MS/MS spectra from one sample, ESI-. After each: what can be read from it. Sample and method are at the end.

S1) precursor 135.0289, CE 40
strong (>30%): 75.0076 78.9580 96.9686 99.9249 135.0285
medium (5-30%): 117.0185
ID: Ion formula probably C4H7O5-. The spectrum may be mixed. Retention time: 29 s.

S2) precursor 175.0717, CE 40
strong (>30%): 74.0236 [C2H4NO2- (loss of C4H7NO2)] 78.9580 88.0392 [C3H6NO2- (loss of C3H5NO2)] 131.0452 [C4H7N2O3- (loss of C2H4O)] 132.0850 145.0610 [C5H9N2O3- (loss of CH2O)]
medium (5-30%): 87.0554 [C3H7N2O- (loss of C3H4O3)] 118.0498 [C4H8NO3- (loss of C2H3NO)] 131.0795 175.0706 [C6H11N2O4- (precursor)]
ID: Ion formula probably C6H11N2O4-. (p = 0.54). Retention time: 30 s.
Ranked candidates for C6H12N2O4 [M-H]-: Glycyl-dl-threonine, CC(O)C(NC(=O)CN)C(=O)O, p=17%; H-Thr-Gly-OH, CC(O)C(N)C(=O)NCC(=O)O, p=3%; not listed, p=80%

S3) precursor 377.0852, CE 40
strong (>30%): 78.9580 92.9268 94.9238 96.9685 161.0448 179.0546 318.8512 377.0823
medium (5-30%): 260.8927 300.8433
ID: Ion formula probably C12H22ClO11-. Retention time: 30 s.

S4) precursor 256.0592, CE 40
strong (>30%): 78.9579 [CClO2- (loss of C7H15NO4)] 119.0342 [C4H7O4- (loss of C4H8ClNO2)] 256.0581 [C8H15ClNO6- (precursor)]
medium (5-30%): 59.0126 [C2H3O2- (loss of C6H12ClNO4)] 89.0229 [C3H5O3- (loss of C5H10ClNO3)] 92.9271 100.0395 [C4H6NO2- (loss of C4H9ClO4)] 101.0229 [C4H5O3- (loss of C4H10ClNO3)] 136.9171 220.0815 [C8H14NO6- (loss of HCl)]
ID: Tentatively N-acetylglucosamine, CC(=O)NC1C(O)OC(CO)C(O)C1O or a related isomer (C8H15NO6, [M+Cl]-). Class: Organooxygen compounds. (p = 0.61). Retention time: 30 s.
Ranked candidates for C8H15NO6 [M+Cl]-: N-acetylglucosamine, CC(=O)NC1C(O)OC(CO)C(O)C1O, p=18%; N-Acetyl-D-Mannosamine, CC(=O)NC(C=O)C(O)C(O)C(O)CO, p=18%; not listed, p=64%

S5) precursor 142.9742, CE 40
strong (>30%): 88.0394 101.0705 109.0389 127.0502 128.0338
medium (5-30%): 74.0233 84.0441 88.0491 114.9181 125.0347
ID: Unassigned. Retention time: 30 s.

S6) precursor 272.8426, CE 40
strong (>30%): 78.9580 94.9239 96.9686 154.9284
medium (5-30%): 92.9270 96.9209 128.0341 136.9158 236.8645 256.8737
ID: Likely inorganic or metal-containing ion. (p = 0.80). Retention time: 30 s.

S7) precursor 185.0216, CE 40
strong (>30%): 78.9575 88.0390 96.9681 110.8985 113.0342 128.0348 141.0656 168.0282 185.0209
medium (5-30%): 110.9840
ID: Ion formula probably C4H10O6P-. Another ion of the same compound would help confirm this. Retention time: 31 s.

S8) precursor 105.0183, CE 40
strong (>30%): 105.0182 [C3H5O4- (precursor)]
medium (5-30%): 59.0126 [C2H3O2- (loss of CH2O2)] 72.9921 [C2HO3- (loss of CH4O)] 75.0077 [C2H3O3- (loss of CH2O)]
weak (<5%): 75.0699
ID: Ion formula probably C3H5O4-. (p = 0.85). Retention time: 31 s.

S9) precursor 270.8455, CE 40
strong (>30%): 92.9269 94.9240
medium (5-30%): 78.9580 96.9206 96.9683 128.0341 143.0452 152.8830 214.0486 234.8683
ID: Likely inorganic or metal-containing ion. (p = 0.80). Retention time: 31 s.

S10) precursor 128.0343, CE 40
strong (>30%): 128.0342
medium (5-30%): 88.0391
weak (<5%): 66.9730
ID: Ion formula probably C5H6NO3-. (p = 0.84). Retention time: 31 s.

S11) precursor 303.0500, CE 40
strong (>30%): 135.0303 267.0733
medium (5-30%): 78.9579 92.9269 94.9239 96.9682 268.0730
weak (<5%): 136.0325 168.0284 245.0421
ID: Tentatively Inosine, O=c1nc[nH]c2c1ncn2C1OC(CO)C(O)C1O (C10H12N4O5, [M+Cl]-). Retention time: 32 s.

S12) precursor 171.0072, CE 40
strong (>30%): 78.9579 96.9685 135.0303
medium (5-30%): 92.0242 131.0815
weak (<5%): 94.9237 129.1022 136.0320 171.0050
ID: Ion formula probably C5H4ClN4O-. Another ion of the same compound would help confirm this. Some main peaks are unassigned, so the spectrum may be mixed. The spectrum may be mixed. Retention time: 32 s.

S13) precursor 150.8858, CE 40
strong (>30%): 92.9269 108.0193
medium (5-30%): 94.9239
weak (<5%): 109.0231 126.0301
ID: Likely inorganic or metal-containing ion. A better scan would help confirm this. (p = 0.78) The spectrum may be mixed. Retention time: 32 s.

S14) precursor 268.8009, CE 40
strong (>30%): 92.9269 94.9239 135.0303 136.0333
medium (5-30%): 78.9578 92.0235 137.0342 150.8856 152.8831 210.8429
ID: Likely inorganic or metal-containing ion. A better scan would help confirm this. (p = 0.78) The spectrum may be mixed. Retention time: 32 s.

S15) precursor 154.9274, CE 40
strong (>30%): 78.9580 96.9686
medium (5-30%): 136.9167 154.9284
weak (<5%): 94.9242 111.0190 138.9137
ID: Likely inorganic or metal-containing ion. (p = 0.80). Retention time: 32 s.

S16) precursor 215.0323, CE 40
strong (>30%): 78.9580 [O3P- (loss of C5H12O4)] 94.9240 96.9686 [H2O4P- (loss of C5H10O3)]
medium (5-30%): 96.9214 198.9171
weak (<5%): 88.0394 156.9227
ID: Tentatively 2-C-Methylerythritol 4-phosphate, CC(O)(CO)C(O)COP(=O)(O)O (C5H13O7P, [M-H]-). Class: Organic phosphoric acids and derivatives. (p = 0.56). Retention time: 32 s.
Ranked candidates for C5H13O7P [M-H]-: 2-C-Methylerythritol 4-phosphate, CC(O)(CO)C(O)COP(=O)(O)O, p=56%; [(3S,4R)-3,4,5-trihydroxypentyl] dihydrogen phosphate, O=P(O)(O)OCCC(O)C(O)CO (in silico), p=3%; not listed, p=41%

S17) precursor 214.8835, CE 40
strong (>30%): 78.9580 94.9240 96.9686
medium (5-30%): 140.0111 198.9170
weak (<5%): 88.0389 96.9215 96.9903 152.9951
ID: Likely inorganic or metal-containing ion. (p = 0.80) The spectrum may be mixed. Retention time: 33 s.

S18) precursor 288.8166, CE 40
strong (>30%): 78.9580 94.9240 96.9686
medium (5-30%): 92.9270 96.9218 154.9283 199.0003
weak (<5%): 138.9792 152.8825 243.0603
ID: Likely inorganic or metal-containing ion. (p = 0.80) The spectrum may be mixed. Retention time: 33 s.

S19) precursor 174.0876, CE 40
strong (>30%): 58.0287 [C2H4NO- (loss of C4H8N2O2)] 88.0393 [C3H6NO2- (loss of C3H6N2O)] 130.0499 [C5H8NO3- (loss of CH4N2)] 131.0816 [C5H11N2O2- (loss of HNCO)]
medium (5-30%): 59.0127 [C2H3O2- acetate or sugar cross-ring ion] 71.0127 [C3H3O2- (loss of C3H9N3O)] 112.0394 [C5H6NO2- (loss of CH6N2O)] 114.0185 [C4H4NO3- (loss of C2H8N2)] 115.0027 156.0293
ID: Likely Citrulline, NC(=O)NCCCC(N)C(=O)O (C6H13N3O3, [M-H]-). Class: Carboxylic acids and derivatives. (p = 0.72) The spectrum may be mixed. Retention time: 33 s.
Ranked candidates for C6H13N3O3 [M-H]-: Citrulline, NC(=O)NCCCC(N)C(=O)O, p=72%; not listed, p=28%

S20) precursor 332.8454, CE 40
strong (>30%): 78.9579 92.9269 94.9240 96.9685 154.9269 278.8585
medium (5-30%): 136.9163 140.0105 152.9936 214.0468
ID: Likely inorganic or metal-containing ion. (p = 0.80). Retention time: 33 s.

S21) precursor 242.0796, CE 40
strong (>30%): 78.9579 [O3P- (loss of C7H17NO3)] 110.0237 [C5H4NO2- (loss of C2H13O4P)] 168.0406 200.0558 242.0791 [C7H17NO6P- (precursor)]
medium (5-30%): 82.0287 [C4H4NO- (loss of C3H13O5P)] 140.0343 [C6H6NO3- (loss of CH11O3P)] 152.0344 [C7H6NO3- (loss of H11O3P)] 152.9948 [C3H6O5P- (loss of C4H11NO)] 153.0294
ID: Ion formula C7H17NO6P-; adduct and structure open. Class: Organic phosphoric acids and derivatives. A better scan would help confirm this. (p = 0.98). Retention time: 33 s.

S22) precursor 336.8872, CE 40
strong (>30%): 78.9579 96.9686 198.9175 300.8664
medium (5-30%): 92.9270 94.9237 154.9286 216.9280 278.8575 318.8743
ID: Likely inorganic or metal-containing ion. (p = 0.80). Retention time: 33 s.

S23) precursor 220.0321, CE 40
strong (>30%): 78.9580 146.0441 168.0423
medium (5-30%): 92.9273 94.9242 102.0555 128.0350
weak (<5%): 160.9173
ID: Not annotated. Retention time: 33 s.

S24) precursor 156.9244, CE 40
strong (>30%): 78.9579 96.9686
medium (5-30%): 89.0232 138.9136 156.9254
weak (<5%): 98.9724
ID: Likely inorganic or metal-containing ion. (p = 0.80). Retention time: 34 s.

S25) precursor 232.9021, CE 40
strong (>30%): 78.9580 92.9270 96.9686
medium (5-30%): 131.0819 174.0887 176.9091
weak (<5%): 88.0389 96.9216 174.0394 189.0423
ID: Likely inorganic or metal-containing ion. (p = 0.80). Retention time: 34 s.

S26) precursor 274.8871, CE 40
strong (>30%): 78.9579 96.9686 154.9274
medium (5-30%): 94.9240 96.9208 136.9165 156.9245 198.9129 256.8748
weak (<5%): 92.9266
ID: Likely inorganic or metal-containing ion. (p = 0.80) The spectrum may be mixed. Retention time: 34 s.

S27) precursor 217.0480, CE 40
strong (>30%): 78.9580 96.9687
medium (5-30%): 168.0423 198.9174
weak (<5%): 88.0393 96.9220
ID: Likely inorganic or metal-containing ion. (p = 0.80) The spectrum may be mixed. Retention time: 34 s.

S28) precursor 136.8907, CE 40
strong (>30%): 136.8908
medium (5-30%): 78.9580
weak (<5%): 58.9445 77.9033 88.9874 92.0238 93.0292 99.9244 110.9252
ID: Likely inorganic or metal-containing ion. A better scan would help confirm this. (p = 0.78). Retention time: 34 s.

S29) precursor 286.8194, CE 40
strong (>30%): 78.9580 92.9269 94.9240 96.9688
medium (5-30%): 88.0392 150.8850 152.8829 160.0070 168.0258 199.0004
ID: Likely inorganic or metal-containing ion. (p = 0.80). Retention time: 34 s.

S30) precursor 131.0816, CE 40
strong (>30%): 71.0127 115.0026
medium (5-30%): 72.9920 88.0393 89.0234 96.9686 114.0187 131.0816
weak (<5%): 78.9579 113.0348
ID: Likely formula C5H12N2O2 ([M-H]-, ion C5H11N2O2-). Some main peaks are unassigned, so the spectrum may be mixed. The spectrum may be mixed. Retention time: 35 s.

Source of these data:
Organism: Homo sapiens
Mass spectrometer: Thermo Orbitrap Exploris 120
Sample metadata: method: negative ion mode, C18; material: whole blood; chromatography: Reversed phase; ACQUITY UPLC BEH C18 (100 x 2.1mm,1.7um)
Title: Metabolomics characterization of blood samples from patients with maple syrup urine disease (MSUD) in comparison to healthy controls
